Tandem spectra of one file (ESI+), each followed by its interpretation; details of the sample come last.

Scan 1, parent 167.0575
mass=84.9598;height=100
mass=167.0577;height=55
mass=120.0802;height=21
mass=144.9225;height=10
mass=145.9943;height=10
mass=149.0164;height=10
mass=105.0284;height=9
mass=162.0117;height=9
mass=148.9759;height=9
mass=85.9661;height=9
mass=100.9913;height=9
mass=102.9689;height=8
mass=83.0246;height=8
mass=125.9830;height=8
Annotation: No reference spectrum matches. No confident formula. By mass alone: 83.0246 C3H3N2O+. Eluted at 1.4 min.

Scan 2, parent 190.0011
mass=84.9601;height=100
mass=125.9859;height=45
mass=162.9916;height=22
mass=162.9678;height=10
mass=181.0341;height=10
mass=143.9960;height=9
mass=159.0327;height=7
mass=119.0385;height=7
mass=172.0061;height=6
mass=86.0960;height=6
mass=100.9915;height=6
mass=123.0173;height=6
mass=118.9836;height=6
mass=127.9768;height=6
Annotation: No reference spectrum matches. No confident formula. Precursor loses CH2O2 + H2O to 125.9859. Eluted at 1.4 min.

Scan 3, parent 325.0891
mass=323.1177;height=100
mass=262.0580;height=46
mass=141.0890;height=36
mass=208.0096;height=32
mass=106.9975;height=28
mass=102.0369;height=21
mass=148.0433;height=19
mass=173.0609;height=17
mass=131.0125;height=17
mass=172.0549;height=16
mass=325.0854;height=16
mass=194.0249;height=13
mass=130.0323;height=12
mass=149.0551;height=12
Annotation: Tentative composition C11H21N2O5S2+. A better scan would help confirm this. Eluted at 2.6 min.

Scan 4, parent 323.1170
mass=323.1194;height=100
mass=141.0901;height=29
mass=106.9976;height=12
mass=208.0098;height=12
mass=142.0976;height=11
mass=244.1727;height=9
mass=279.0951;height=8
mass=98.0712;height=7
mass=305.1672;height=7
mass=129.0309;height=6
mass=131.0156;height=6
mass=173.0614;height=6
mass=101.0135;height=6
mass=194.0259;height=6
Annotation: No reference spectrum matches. No confident formula. By mass alone: 142.0976 C6H12N3O+, 98.0712 C4H8N3+. Eluted at 2.6 min.

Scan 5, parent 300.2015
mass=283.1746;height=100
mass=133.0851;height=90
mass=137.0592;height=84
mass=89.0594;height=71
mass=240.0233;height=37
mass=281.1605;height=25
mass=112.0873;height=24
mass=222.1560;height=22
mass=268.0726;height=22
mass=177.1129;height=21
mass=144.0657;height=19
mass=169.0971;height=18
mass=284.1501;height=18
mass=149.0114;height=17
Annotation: Tentatively Hexaethylene glycol, OCCOCCOCCOCCOCCOCCO (C12H26O7, [M+NH4]+). Estimated probability 0.58. Eluted at 2.7 min.
Peak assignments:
- 89.0594 = C4H9O2+
- 133.0851 = C6H13O3+
- 137.0592 = C8H9O2+
- 283.1746 = C12H27O7+ (NH3 lost)

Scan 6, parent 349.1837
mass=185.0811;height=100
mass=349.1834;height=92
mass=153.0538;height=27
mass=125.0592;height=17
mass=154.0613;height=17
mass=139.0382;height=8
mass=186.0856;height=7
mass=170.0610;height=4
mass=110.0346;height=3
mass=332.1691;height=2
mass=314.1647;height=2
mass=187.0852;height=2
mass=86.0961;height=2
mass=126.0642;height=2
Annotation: Likely heptaethylene glycol, OCCOCCOCCOCCOCCOCCOCCO (C14H30O8, [M+Na]+). This ion alone may not settle the call. Estimated probability 0.77. Eluted at 2.7 min.
Peak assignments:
- 125.0592 = C7H9O2+
- 139.0382 = C7H7O3+
- 153.0538 = C8H9O3+
- 185.0811 = C9H13O4+
- 349.1834 = C14H30NaO8+ (precursor)

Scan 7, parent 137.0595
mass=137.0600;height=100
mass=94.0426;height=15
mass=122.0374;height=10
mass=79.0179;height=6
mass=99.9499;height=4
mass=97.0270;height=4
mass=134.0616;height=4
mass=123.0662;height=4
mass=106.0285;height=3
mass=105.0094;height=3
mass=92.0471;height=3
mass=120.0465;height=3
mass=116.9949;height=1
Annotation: Tentative composition C8H9O2+. Eluted at 2.7 min.

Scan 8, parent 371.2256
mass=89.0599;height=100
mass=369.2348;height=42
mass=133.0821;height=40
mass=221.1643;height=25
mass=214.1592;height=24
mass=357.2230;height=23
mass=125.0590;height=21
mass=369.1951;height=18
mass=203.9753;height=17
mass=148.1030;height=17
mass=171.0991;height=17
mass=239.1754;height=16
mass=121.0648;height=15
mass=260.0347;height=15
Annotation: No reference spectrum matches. No confident formula. By mass alone: 121.0648 C8H9O+, 89.0599 C4H9O2+. Eluted at 2.8 min.

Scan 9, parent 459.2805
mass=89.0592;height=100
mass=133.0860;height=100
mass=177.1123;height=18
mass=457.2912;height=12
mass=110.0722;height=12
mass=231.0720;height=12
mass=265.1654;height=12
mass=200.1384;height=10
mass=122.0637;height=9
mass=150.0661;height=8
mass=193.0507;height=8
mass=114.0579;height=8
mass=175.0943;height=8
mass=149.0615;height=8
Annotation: Likely decaethylene glycol, OCCOCCOCCOCCOCCOCCOCCOCCOCCOCCO (C20H42O11, [M+H]+). Likely class: Organooxygen compounds. Estimated probability 0.79. Eluted at 2.8 min.
Peak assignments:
- 89.0592 = C4H9O2+
- 133.0860 = C6H13O3+
- 177.1123 = C8H17O4+
- 231.0720 = C6H15O9+
- 265.1654 = C12H25O6+
Chance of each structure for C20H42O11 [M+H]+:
- 0.79 decaethylene glycol, OCCOCCOCCOCCOCCOCCOCCOCCOCCOCCO
- 0.21 something else

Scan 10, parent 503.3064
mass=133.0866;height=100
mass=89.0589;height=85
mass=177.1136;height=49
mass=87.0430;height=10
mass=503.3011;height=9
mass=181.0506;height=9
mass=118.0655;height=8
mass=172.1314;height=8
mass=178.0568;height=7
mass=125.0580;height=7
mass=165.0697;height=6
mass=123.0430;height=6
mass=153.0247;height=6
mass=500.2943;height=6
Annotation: Likely undecaethylene glycol, OCCOCCOCCOCCOCCOCCOCCOCCOCCOCCOCCO (C22H46O12, [M+H]+). Likely class: Organooxygen compounds. Estimated probability 0.83. Eluted at 2.8 min.
Peak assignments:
- 89.0589 = C4H9O2+
- 133.0866 = C6H13O3+
- 165.0697 = C13H9+
- 181.0506 = C9H9O4+
- 503.3011 = C22H47O12+ (precursor)
Chance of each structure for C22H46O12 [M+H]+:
- 0.83 undecaethylene glycol, OCCOCCOCCOCCOCCOCCOCCOCCOCCOCCOCCO
- 0.17 something else

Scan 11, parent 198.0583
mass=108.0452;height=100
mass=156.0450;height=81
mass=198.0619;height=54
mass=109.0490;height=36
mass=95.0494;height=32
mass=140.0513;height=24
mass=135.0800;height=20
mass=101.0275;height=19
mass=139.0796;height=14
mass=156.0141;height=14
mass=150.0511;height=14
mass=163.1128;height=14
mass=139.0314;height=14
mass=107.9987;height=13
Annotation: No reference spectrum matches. No confident formula. By mass alone: 95.0494 C6H7O+. Eluted at 2.8 min.

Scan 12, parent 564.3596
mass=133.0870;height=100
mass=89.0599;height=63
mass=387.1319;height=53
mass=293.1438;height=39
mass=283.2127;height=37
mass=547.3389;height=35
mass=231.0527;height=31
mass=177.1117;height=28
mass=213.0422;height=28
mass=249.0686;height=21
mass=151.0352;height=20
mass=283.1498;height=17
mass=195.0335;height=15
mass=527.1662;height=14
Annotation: Likely dodecaethylene glycol, OCCOCCOCCOCCOCCOCCOCCOCCOCCOCCOCCOCCO (C24H50O13, [M+NH4]+). Eluted at 2.9 min.

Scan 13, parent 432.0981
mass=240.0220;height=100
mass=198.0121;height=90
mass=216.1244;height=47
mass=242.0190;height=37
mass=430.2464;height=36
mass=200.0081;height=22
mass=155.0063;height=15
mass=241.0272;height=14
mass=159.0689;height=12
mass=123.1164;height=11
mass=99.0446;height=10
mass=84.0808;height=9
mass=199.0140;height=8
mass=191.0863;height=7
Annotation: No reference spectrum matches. No confident formula. By mass alone: 123.1164 C9H15+, 99.0446 C5H7O2+, 84.0808 C5H10N+. Eluted at 2.9 min.

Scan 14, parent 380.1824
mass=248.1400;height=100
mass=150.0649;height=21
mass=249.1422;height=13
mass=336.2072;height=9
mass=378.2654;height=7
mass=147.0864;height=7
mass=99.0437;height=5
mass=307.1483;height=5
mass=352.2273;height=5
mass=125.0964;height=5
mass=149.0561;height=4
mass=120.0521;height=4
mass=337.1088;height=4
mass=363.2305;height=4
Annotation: Tentative composition C18H26N3O6+. Estimated probability 0.59. Eluted at 3.0 min.
Peak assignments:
- 99.0437 = C5H7O2+
- 125.0964 = C8H13O+
- 149.0561 = C4H9N2O4+
- 248.1400 = C13H18N3O2+

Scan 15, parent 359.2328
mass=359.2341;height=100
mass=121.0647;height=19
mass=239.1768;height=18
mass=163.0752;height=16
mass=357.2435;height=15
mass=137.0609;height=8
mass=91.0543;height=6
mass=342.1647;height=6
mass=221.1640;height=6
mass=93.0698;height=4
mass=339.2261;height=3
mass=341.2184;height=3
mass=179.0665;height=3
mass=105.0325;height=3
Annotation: Likely formula C21H30N2O3 ([M+H]+, ion C21H31N2O3+). Eluted at 3.0 min.

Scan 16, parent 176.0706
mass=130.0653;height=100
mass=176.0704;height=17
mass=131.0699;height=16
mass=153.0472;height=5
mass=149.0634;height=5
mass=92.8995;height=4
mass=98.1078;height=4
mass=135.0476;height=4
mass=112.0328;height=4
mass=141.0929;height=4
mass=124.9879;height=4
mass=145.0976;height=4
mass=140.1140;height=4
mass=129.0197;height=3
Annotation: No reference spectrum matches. Formula candidates: C10H10NO2+ (22% of fragment height). Precursor loses CH2O2 to 130.0653. By mass alone: 130.0653 C9H8N+. Eluted at 3.0 min.

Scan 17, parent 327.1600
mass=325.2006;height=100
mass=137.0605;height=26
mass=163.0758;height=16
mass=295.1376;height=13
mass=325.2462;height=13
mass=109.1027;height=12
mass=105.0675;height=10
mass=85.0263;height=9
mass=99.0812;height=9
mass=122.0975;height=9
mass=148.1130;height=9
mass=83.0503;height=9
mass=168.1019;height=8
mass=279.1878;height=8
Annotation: Composition C20H23O4+; not identified further. A better scan would help confirm this. Much of the strong signal is not assigned to this ion. Eluted at 3.0 min.

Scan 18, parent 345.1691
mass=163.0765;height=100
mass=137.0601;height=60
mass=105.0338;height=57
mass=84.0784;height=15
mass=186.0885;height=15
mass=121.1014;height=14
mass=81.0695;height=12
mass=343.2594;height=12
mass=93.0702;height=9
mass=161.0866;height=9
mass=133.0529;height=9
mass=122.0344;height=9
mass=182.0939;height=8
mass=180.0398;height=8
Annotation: Likely formula C20H24O5 ([M+H]+, ion C20H25O5+). Estimated probability 0.75. Eluted at 3.0 min.
Peak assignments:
- 81.0695 = C6H9+
- 93.0702 = C7H9+
- 105.0338 = C7H5O+
- 121.1014 = C9H13+
- 137.0601 = C8H9O2+

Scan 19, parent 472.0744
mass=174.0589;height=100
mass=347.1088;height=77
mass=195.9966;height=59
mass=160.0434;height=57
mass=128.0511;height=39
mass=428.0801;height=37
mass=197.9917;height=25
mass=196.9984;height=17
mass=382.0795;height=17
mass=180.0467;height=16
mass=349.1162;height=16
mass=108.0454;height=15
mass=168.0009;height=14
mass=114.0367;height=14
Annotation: Likely Cc1onc(-c2c(F)cccc2Cl)c1C(=O)NC(C(=O)O)C1NC(C(=O)O)C(C)(C)S1 (C19H19ClFN3O6S, [M+H]+). Likely class: Carboxylic acids and derivatives. Estimated probability 0.76. Eluted at 3.3 min.
Peak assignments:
- 114.0367 = C5H8NS+
- 128.0511 = C6H7FNO+
- 160.0434 = C6H10NO2S+
- 168.0009 = C8H4ClFN+
- 174.0589 = C7H12NO2S+
- 197.9917 = C3H5ClN3O5+
Chance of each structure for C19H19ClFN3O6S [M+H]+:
- 0.76 Cc1onc(-c2c(F)cccc2Cl)c1C(=O)NC(C(=O)O)C1NC(C(=O)O)C(C)(C)S1
- 0.24 something else

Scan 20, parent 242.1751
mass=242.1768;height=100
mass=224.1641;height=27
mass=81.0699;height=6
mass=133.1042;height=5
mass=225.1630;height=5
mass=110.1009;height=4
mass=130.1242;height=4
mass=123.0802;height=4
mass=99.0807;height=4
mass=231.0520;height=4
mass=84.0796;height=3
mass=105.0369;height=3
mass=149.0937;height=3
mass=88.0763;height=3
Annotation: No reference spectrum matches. Formula candidates: C13H24NO3+ (32% of fragment height). Top candidate: [M+H]+ of C13H23NO3. Under C13H24NO3+: fragments: 224.1641 C13H22NO2+, 123.0802 C8H11O+, 99.0807 C6H11O+, 88.0763 C4H10NO+, 81.0699 C6H9+. Precursor loses H2O to 224.1641. Eluted at 3.3 min.

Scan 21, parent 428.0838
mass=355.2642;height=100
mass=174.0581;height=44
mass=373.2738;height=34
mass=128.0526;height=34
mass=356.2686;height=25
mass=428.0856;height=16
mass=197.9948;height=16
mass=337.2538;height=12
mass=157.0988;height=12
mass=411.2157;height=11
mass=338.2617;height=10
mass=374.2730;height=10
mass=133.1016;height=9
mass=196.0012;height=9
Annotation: Composition C18H20ClFN3O4S+; not identified further. A better scan would help confirm this. Much of the strong signal is not assigned to this ion. Eluted at 3.4 min.

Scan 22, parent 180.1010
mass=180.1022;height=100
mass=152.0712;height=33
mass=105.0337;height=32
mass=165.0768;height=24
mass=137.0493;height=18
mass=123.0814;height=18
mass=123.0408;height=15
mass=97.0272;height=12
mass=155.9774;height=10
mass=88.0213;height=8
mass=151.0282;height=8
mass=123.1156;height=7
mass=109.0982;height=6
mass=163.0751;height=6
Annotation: Composition C10H14NO2+; not identified further. A better scan would help confirm this. Eluted at 3.8 min.

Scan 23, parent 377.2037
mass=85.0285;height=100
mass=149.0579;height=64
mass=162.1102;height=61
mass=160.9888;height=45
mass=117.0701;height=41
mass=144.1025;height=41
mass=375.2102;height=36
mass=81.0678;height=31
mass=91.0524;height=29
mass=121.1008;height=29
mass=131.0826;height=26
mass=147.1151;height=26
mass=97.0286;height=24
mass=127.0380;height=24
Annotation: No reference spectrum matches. No confident formula. By mass alone: 144.1025 C7H14NO2+, 121.1008 C9H13+, 117.0701 C9H9+, 97.0286 C5H5O2+, 85.0285 C4H5O2+. Eluted at 3.8 min.

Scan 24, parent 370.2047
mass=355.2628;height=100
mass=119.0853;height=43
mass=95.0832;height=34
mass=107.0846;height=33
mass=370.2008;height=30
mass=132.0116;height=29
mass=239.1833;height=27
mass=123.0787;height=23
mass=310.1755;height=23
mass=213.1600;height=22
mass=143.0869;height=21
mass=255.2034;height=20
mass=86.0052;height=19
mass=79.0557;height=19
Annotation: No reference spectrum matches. No confident formula. By mass alone: 119.0853 C9H11+. Eluted at 3.9 min.

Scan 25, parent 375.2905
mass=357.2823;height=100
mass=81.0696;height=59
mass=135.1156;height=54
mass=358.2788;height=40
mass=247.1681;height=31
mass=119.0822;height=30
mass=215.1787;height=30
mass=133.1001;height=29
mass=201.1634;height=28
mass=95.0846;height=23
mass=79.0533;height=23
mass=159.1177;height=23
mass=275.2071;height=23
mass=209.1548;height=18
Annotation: Tentative composition C24H39O3+. Eluted at 4.6 min.

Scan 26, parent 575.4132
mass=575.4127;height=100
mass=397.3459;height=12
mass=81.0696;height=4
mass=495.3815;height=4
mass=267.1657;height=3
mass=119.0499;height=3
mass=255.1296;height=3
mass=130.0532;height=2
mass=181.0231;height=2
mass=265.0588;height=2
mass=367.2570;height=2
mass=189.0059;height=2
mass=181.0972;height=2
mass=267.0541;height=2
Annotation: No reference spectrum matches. No confident formula. By mass alone: 81.0696 C6H9+. Eluted at 6.5 min.

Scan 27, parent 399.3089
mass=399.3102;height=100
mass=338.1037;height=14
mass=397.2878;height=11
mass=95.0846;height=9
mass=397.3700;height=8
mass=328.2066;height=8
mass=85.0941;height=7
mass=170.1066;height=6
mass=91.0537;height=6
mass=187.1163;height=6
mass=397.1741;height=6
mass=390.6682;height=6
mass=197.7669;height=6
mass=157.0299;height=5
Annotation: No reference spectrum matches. No confident formula. By mass alone: 91.0537 C7H7+. Eluted at 6.6 min.

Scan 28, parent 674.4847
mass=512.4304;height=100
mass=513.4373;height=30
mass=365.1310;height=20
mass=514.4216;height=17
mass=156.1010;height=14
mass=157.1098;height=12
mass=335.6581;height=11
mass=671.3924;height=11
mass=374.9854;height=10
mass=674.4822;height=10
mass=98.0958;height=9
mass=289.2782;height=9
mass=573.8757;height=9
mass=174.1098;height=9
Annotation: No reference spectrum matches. No confident formula. Precursor loses C6H10O5 to 512.4304. Eluted at 6.9 min.

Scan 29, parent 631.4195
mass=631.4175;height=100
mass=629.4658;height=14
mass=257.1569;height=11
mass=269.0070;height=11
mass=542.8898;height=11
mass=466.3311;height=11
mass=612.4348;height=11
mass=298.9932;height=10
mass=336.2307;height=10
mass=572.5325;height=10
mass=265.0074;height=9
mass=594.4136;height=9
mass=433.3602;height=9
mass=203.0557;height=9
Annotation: Tentative composition C35H60NaO8+. This ion alone may not settle the call. Eluted at 7.0 min.

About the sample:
Organism: Homo sapiens
MS platform: maXis
Treatment: antibiotic use within <6 months
Material: stool
Clinical group: born by C-section
Extract: 90% EtOH
Study: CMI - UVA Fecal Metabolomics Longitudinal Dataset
Tags: CMI, GNPS, Fecal, Metabolomics
